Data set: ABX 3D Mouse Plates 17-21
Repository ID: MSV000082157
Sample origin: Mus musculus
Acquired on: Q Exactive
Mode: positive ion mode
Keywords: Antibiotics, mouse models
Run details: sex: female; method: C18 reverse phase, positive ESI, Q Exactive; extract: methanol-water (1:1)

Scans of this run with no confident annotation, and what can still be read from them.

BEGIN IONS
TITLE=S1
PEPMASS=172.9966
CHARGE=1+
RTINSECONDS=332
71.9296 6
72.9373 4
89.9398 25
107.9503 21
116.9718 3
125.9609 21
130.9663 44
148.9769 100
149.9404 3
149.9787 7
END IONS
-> Reads as inorganic or metal-containing ion. Estimated probability 0.80.

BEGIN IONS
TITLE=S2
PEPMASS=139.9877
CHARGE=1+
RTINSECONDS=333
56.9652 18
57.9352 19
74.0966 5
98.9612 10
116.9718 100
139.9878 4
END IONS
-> Reads as inorganic or metal-containing ion. Estimated probability 0.80.

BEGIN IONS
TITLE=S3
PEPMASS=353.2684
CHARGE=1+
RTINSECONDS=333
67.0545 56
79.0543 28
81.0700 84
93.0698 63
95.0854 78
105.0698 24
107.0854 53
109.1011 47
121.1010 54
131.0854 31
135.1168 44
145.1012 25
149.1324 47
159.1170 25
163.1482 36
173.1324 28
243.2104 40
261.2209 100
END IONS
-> Tentatively the lipid MG 18:3 (C21H36O4, [M+H]+). Estimated probability 0.57.
Fragment ions: 261.2209 = C18H29O+ loss of C3H8O3; 243.2104 = C18H27+; 173.1324 = C13H17+; 163.1482 = C12H19+; 159.1170 = C12H15+; 149.1324 = C11H17+; 145.1012 = C11H13+; 135.1168 = C10H15+; 131.0854 = C10H11+; 121.1010 = C9H13+; 109.1011 = C8H13+; 107.0854 = C8H11+; 105.0698 = C8H9+; 95.0854 = C7H11+; 93.0698 = C7H9+; 81.0700 = C6H9+; 79.0543 = C6H7+; 67.0545 = C5H7+

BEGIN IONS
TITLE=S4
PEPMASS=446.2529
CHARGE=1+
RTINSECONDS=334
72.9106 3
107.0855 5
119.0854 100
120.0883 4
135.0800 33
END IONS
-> Ion C25H36NO6+, likely [M+NH4]+ of C25H32O6; structure open. Estimated probability 0.89.
Fragment ions: 135.0800 = C9H11O+; 119.0854 = C9H11+; 107.0855 = C8H11+
Chance of each structure for C25H32O6 [M+NH4]+: Cc1ccc(C2OC(C(O)CO)C3OC(c4ccc(C)c(C)c4)OC(C)C3O2)cc1C: 0.13; Cc1ccc(C2OC3COC(c4ccc(C(C)C)cc4)OC3C(C(O)CO)O2)cc1C: 0.09; Cc1ccc(C2OCC3OC(c4ccc(C(C)C)cc4)OC(C(O)CO)C3O2)cc1C: 0.05; none of these: 0.73

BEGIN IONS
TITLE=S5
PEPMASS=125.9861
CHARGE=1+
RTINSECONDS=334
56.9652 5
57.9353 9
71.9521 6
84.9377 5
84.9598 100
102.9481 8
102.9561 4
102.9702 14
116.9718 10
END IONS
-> Reads as inorganic or metal-containing ion. Estimated probability 0.80.

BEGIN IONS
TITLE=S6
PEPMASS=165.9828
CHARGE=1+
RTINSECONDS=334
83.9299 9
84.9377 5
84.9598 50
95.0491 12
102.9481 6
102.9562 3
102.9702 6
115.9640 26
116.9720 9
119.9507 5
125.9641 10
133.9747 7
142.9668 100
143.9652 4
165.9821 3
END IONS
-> Reads as inorganic or metal-containing ion. Estimated probability 0.80.

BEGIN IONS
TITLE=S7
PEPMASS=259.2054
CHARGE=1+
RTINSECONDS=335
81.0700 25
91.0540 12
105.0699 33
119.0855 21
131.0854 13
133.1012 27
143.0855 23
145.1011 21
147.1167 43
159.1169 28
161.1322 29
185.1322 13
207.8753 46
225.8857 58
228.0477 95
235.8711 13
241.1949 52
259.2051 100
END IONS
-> The ion is C18H27O+. Estimated probability 1.00.
Fragment ions: 259.2051 = precursor; 241.1949 = C18H25+ loss of H2O; 185.1322 = C14H17+ loss of C4H10O; 161.1322 = C12H17+ loss of C6H10O; 159.1169 = C12H15+; 147.1167 = C11H15+; 145.1011 = C11H13+; 143.0855 = C11H11+; 133.1012 = C10H13+; 131.0854 = C10H11+; 119.0855 = C9H11+; 105.0699 = C8H9+; 91.0540 = C7H7+; 81.0700 = C6H9+

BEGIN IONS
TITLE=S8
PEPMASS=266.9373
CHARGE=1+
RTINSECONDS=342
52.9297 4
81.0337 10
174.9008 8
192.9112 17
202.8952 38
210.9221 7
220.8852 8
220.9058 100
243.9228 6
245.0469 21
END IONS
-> Reads as inorganic or metal-containing ion. Estimated probability 0.80.

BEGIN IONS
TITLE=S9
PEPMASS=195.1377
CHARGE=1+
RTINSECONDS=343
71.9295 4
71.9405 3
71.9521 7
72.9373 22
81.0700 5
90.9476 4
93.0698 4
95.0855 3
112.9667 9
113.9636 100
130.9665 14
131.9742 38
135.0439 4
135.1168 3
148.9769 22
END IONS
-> Ion C12H19O2+, likely [M+H]+ of C12H18O2; structure open. Some main peaks are unassigned, so the spectrum may be mixed.

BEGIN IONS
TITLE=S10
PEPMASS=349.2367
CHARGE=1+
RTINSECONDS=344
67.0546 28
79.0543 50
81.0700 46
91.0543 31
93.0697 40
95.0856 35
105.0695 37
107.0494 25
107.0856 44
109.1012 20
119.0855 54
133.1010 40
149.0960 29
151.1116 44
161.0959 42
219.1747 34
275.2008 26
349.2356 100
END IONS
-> Tentatively the lipid MG 18:4;O (C21H34O5, [M+H-H2O]+). Estimated probability 0.56.
Fragment ions: 349.2356 = precursor; 275.2008 = C18H27O2+ loss of C3H6O2; 219.1747 = C15H23O+; 161.0959 = C11H13O+; 151.1116 = C10H15O+; 149.0960 = C10H13O+; 133.1010 = C10H13+; 119.0855 = C9H11+; 109.1012 = C8H13+; 107.0856 = C8H11+; 107.0494 = C7H7O+; 105.0695 = C8H9+; 95.0856 = C7H11+; 93.0697 = C7H9+; 91.0543 = C7H7+; 81.0700 = C6H9+; 79.0543 = C6H7+; 67.0546 = C5H7+

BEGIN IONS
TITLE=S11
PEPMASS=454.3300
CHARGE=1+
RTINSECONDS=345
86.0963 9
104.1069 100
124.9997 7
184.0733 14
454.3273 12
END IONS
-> Likely the lipid LPC O-14:0 (C22H48NO6P, [M+H]+). Estimated probability 0.80.
Fragment ions: 454.3273 = precursor; 184.0733 = C5H15NO4P+; 124.9997 = C2H6O4P+; 104.1069 = C5H14NO+; 86.0963 = C5H12N+

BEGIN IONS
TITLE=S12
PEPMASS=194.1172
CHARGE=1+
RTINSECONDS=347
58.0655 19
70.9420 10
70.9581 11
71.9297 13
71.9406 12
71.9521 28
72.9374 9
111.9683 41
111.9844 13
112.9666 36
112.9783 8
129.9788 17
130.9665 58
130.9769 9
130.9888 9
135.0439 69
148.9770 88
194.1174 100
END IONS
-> The ion is C11H16NO2+. Some main peaks are unassigned, so the spectrum may be mixed.

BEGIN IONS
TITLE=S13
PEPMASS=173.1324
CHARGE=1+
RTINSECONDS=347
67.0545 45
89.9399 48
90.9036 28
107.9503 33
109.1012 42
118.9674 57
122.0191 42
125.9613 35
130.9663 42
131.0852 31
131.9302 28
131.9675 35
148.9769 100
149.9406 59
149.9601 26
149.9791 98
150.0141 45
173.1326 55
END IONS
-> The ion is C13H17+. This scan alone may not settle the call. Some main peaks are unassigned, so the spectrum may be mixed.

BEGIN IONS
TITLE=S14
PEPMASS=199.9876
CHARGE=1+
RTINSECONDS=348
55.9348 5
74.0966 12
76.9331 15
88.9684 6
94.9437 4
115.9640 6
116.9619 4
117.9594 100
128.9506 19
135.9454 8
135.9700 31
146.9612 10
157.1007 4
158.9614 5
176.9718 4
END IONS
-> Reads as inorganic or metal-containing ion. Estimated probability 0.80.

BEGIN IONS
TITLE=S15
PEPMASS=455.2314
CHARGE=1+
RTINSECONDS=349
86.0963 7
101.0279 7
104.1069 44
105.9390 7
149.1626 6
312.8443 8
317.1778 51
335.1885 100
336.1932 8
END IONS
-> By mass alone: 104.1069 C5H14NO+, 86.0963 C5H12N+. No confident formula. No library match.

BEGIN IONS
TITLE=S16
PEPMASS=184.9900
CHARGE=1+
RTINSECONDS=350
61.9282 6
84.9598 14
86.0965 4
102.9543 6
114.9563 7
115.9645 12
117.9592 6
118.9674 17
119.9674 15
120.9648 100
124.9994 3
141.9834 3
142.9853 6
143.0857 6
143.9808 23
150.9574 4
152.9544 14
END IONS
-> Reads as inorganic or metal-containing ion. Estimated probability 0.80.

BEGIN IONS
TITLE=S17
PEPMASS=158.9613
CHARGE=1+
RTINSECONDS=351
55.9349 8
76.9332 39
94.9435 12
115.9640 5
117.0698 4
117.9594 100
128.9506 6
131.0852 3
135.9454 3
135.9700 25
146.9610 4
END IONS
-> Reads as inorganic or metal-containing ion. Estimated probability 0.80.

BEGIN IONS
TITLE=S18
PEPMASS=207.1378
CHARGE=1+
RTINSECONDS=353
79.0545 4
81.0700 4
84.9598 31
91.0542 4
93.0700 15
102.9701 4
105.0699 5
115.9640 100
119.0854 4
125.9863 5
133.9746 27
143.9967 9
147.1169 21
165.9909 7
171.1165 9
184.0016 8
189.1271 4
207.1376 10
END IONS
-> Ion formula probably C13H19O2+. Some main peaks are unassigned, so the spectrum may be mixed.

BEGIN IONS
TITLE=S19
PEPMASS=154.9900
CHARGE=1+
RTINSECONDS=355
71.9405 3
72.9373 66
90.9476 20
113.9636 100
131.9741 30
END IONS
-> Reads as inorganic or metal-containing ion. Estimated probability 0.80.

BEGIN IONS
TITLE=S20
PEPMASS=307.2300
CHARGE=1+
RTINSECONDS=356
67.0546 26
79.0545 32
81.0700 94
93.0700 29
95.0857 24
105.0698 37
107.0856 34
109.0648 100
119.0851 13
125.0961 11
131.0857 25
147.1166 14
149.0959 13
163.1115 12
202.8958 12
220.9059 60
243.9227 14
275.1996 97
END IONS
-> By mass alone: 107.0856 C8H11+, 105.0698 C8H9+, 95.0857 C7H11+, 93.0700 C7H9+, 81.0700 C6H9+, 79.0545 C6H7+, 67.0546 C5H7+. No confident formula. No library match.

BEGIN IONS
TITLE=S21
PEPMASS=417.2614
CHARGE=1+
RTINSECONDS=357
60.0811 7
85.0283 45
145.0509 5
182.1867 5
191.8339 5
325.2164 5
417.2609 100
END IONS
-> Ion formula probably C23H38NaO5+. This scan alone may not settle the call. Estimated probability 0.69.
Fragment ions: 417.2609 = precursor; 325.2164 = C22H29O2+ loss of CH9NaO3; 85.0283 = C4H5O2+

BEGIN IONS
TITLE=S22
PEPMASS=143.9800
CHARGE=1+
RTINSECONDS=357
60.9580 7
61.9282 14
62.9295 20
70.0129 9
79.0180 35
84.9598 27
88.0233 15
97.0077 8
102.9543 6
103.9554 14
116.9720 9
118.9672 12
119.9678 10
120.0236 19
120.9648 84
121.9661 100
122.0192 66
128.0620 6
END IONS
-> Reads as inorganic or metal-containing ion. Estimated probability 0.80.

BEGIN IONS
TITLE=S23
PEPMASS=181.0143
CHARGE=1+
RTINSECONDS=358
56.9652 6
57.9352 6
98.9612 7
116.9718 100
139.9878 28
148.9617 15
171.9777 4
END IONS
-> Reads as inorganic or metal-containing ion. Estimated probability 0.80.

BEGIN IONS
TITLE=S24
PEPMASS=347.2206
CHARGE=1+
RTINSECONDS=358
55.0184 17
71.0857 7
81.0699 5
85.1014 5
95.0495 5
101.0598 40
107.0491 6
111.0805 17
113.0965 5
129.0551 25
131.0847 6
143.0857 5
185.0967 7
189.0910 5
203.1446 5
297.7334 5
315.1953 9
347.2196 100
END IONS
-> Ion formula probably C21H31O4+. Estimated probability 0.76.
Fragment ions: 347.2196 = precursor; 315.1953 = C20H27O3+ loss of CH4O; 189.0910 = C12H13O2+; 185.0967 = C13H13O+; 143.0857 = C11H11+; 131.0847 = C10H11+; 129.0551 = C6H9O3+; 113.0965 = C7H13O+; 111.0805 = C7H11O+; 107.0491 = C7H7O+; 101.0598 = C5H9O2+; 95.0495 = C6H7O+; 85.1014 = C6H13+; 81.0699 = C6H9+; 71.0857 = C5H11+; 55.0184 = C3H3O+
Chance of each structure for C21H32O5 [M+H-H2O]+: CCCCCC(O)c1ccccc1C=CC(O)C(O)CCCC(=O)OC: 0.13; none of these: 0.87

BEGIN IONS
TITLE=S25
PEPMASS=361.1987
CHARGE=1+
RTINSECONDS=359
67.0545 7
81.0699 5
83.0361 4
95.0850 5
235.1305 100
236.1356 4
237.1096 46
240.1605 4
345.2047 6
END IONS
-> Ion C19H30NaO5+, likely [M+Na]+ of C19H30O5; structure open. Estimated probability 0.70.
Fragment ions: 237.1096 = C11H18NaO4+; 235.1305 = C12H20NaO3+; 95.0850 = C7H11+; 81.0699 = C6H9+; 67.0545 = C5H7+
Chance of each structure for C19H30O5 [M+Na]+: idebenone, COC1=C(OC)C(=O)C(CCCCCCCCCCO)=C(C)C1=O: 0.29; none of these: 0.71
